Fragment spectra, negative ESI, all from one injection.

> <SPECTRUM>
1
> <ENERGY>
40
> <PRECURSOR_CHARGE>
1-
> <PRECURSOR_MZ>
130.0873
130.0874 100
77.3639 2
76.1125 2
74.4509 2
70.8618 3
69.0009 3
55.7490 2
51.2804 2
Ion formula C6H12NO2-; adduct and structure open. A better scan would help confirm this. RT = 4.8 min

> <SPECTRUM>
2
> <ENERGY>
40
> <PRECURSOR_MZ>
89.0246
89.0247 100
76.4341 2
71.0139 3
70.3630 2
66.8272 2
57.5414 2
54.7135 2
Ion formula C3H5O3-; adduct and structure open. Possibly formed in the source. RT = 4.8 min

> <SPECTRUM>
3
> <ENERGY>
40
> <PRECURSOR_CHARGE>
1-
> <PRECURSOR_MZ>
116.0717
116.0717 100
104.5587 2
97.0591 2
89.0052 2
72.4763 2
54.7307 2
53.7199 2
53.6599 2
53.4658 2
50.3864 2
Ion formula C5H10NO2-; adduct and structure open. A better scan would help confirm this. RT = 4.9 min

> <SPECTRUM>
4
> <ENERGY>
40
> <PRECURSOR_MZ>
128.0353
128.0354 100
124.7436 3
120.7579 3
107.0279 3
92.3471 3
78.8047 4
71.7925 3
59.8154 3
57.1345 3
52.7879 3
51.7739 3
Ion formula C5H6NO3-; adduct and structure open. A better scan would help confirm this. RT = 4.9 min

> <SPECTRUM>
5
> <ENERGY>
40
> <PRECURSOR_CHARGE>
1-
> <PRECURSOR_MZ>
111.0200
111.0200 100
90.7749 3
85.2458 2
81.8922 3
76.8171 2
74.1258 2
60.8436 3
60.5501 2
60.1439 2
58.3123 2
Ion formula C4H3N2O2-; adduct and structure open. A better scan would help confirm this. RT = 4.9 min

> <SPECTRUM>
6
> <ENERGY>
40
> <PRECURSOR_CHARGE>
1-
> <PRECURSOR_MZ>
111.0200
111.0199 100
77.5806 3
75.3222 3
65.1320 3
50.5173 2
Ion formula C4H3N2O2-; adduct and structure open. A better scan would help confirm this. RT = 4.7 min

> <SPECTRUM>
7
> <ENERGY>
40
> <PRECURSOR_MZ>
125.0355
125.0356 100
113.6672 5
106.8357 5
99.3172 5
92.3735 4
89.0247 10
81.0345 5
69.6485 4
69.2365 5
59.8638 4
Ion formula probably C5H5N2O2-. RT = 4.7 min

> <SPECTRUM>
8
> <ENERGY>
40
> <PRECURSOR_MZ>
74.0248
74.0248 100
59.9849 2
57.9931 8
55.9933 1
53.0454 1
Likely formula C2H5NO2 ([M-H]-, ion C2H4NO2-). (p = 0.98). RT = 4.8 min.
Ranked candidates for C2H5NO2 [M-H]-: Acetohydroxamic acid, CC(=O)NO: 0.22 | none of these: 0.78
Annotated peaks: m/z 57.9931 CNO2- (loss of CH4) | m/z 74.0248 C2H4NO2- (precursor)

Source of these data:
Organism or sample type: Mus musculus
Mass spectrometer: Thermo Q Exactive Orbitrap
Study design: Untargeted metabolomics of mouse tumor antigen-specific OT-1 T cells with chronic ATF4 expression, comparing two genotypes with four biological replicates each. The study examines how sustained ATF4 activity alters T cell mitochondrial and TCA cycle metabolism.
Sample metadata: extract: 80% methanol; material: T cells; chromatography: HILIC; XBridge Amide (100 x 4.6mm,3.5um)
